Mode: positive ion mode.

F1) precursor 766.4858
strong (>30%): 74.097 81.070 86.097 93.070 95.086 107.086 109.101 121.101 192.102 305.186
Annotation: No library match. No formula scored well. Low-mass fragments fit 109.101 C8H13+, 107.086 C8H11+, 95.086 C7H11+, 93.070 C7H9+, 86.097 C5H12N+, 81.070 C6H9+, 74.097 C4H12N+. Often a marker: 86.097 (leucine or isoleucine immonium); isomers are possible. RT 9.1 min.

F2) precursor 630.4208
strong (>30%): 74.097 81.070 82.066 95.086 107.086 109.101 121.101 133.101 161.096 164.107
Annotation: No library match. Candidate ion formulas, none certain: C33H60NO10+, score 0.71. Under C33H60NO10+: main product ions: 164.107 C10H14NO+, 161.096 C11H13O+, 109.101 C8H13+, 107.086 C8H11+, 95.086 C7H11+, 81.070 C6H9+. RT 9.1 min.

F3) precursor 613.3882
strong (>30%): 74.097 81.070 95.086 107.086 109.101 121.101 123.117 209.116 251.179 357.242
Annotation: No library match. Candidate ion formulas, none certain: C32H57N2O7S+, score 0.09. Low-mass fragments fit 109.101 C8H13+, 107.086 C8H11+, 95.086 C7H11+, 81.070 C6H9+. RT 9.1 min.

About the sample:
Source given for the study: environmental samples
MS platform: Q Exactive HF
Study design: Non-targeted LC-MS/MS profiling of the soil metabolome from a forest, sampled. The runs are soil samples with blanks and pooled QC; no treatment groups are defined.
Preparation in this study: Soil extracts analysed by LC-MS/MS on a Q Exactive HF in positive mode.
Method: positive mode LC-MS/MS, Q Exactive HF
Material: forest soil
Setting: forest
Study: Tuebingen Forest Soil Meta-Metabolome
